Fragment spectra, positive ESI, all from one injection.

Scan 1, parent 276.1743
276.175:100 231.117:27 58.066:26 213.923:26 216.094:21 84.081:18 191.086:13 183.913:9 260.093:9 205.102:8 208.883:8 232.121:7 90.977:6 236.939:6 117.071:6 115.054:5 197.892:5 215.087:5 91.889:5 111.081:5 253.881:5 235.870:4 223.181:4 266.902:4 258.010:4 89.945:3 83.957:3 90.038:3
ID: [M+H]+ of C20H21N; best candidate, uncertain: cyclobenzaprine, CN(C)CCC=C1c2ccccc2C=Cc2ccccc21. Likely class: Dibenzocycloheptenes. It comes off at 3.0 min.
Possible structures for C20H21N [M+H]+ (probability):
57% cyclobenzaprine, CN(C)CCC=C1c2ccccc2C=Cc2ccccc21
43% something else
Peaks:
m/z 276.175 precursor
m/z 231.117 C18H15+ (C2H7N lost)
m/z 216.094 C17H12+•
m/z 205.102 C16H13+ (C4H9N lost)
m/z 191.086 C15H11+ (C5H11N lost)
m/z 117.071 C9H9+
m/z 115.054 C9H7+
m/z 84.081 C5H10N+
m/z 58.066 C3H8N+

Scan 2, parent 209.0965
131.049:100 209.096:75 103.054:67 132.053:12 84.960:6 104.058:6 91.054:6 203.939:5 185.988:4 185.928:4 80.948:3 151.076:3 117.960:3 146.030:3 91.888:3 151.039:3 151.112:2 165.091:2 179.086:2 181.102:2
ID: Ion C15H13O+, likely [M+H]+ of C15H12O; structure open. This scan alone may not settle the call. It comes off at 3.3 min.
Possible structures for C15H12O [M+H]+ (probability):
23% Chalcone, O=C(C=Cc1ccccc1)c1ccccc1
16% O=C1CC(c2ccccc2)c2ccccc21
5% 3,3-diphenylprop-1-en-1-one, O=C=CC(c1ccccc1)c1ccccc1
56% something else
Peaks:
m/z 209.096 precursor
m/z 131.049 C9H7O+ (C6H6 lost)
m/z 103.054 C8H7+
m/z 91.054 C7H7+

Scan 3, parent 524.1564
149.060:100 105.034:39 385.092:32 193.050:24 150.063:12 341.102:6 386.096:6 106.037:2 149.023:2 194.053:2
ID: Best ion formula, uncertain: C27H26NO10+. It comes off at 4.1 min.
Possible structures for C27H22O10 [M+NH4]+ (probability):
46% O=C(O)c1ccc(C(=O)OCCOC(=O)c2ccc(C(=O)OCCOC(=O)c3ccccc3)cc2)cc1
54% something else
Peaks:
m/z 385.092 C20H17O8+
m/z 341.102 C19H17O6+
m/z 193.050 C10H9O4+
m/z 149.060 C9H9O2+
m/z 105.034 C7H5O+

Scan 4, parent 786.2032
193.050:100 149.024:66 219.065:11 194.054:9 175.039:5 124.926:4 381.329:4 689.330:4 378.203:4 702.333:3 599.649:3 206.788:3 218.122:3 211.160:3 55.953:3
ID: [M+NH4]+ of C40H32O16; best candidate, uncertain: O=C1OCCOC(=O)c2ccc(cc2)C(=O)OCCOC(=O)c2ccc(cc2)C(=O)OCCOC(=O)c2ccc(cc2)C(=O)OCCOC(=O)c2ccc1cc2. It comes off at 4.1 min.
Possible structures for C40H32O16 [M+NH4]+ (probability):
60% O=C1OCCOC(=O)c2ccc(cc2)C(=O)OCCOC(=O)c2ccc(cc2)C(=O)OCCOC(=O)c2ccc(cc2)C(=O)OCCOC(=O)c2ccc1cc2
3% O=C1OCCOC(=O)C2=C=C=C(CC2)C(=O)OCCOC(=O)c2ccc(cc2)C(=O)OCCOC(=O)C2=C=C=C(CC2)C(=O)OCCOC(=O)C2=C=C=C1CC2
3% O=C(O)c1ccc(C(=O)OC(OC(=O)c2ccc(C(=O)O)cc2)C2CCC(C(OC(=O)c3ccc(C(=O)O)cc3)OC(=O)c3ccc(C(=O)O)cc3)CC2)cc1
34% something else
Peaks:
m/z 219.065 C12H11O4+
m/z 193.050 C10H9O4+
m/z 175.039 C10H7O3+
m/z 149.024 C8H5O3+

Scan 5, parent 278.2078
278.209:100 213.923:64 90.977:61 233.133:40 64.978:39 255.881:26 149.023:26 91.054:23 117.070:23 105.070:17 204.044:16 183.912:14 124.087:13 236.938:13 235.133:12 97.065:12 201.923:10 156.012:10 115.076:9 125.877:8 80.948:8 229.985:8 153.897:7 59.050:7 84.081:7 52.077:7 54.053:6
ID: No confident match or formula. It comes off at 4.7 min.

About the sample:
Instrument: Q Exactive
Study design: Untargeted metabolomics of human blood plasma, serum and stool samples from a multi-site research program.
This injection: run type: standard
Data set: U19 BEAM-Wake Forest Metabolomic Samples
Keywords: Serum, Plasma, Fecal
